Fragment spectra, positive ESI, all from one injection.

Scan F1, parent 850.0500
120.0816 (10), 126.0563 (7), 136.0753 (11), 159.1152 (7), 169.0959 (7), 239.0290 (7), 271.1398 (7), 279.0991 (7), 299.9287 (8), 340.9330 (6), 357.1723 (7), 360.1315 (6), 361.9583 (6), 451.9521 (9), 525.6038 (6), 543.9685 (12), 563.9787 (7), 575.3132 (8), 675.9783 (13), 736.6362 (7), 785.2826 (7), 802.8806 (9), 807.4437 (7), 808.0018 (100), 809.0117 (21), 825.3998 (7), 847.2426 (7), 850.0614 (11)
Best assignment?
Mass differences fit C3H6 to 808.0018. By mass alone: 136.0753 C8H10NO+. Retention time: 5.8 min.

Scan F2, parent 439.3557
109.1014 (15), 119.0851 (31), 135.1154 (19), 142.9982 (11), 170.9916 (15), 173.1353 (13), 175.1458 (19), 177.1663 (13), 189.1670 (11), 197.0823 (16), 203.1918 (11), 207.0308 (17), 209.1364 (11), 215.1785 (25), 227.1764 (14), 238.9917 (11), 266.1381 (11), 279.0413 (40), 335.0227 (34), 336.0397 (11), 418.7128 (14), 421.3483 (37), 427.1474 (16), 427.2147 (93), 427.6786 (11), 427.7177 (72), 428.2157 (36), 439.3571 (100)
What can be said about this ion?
Tentative composition C30H47O2+. Possibly formed in the source. Some main peaks are unassigned, so the spectrum may be mixed. Retention time: 5.9 min.

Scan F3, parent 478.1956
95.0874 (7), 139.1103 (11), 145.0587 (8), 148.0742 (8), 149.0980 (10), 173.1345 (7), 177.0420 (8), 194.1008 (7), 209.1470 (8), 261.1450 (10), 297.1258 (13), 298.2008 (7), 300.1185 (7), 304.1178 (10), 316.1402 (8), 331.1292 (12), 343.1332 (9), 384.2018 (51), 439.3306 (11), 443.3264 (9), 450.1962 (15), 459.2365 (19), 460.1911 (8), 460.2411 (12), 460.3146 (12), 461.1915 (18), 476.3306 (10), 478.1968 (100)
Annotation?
No annotation. Retention time: 5.9 min.

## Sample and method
Organism: Mus musculus
MS platform: maXis
Study: CalTech murine model autism study
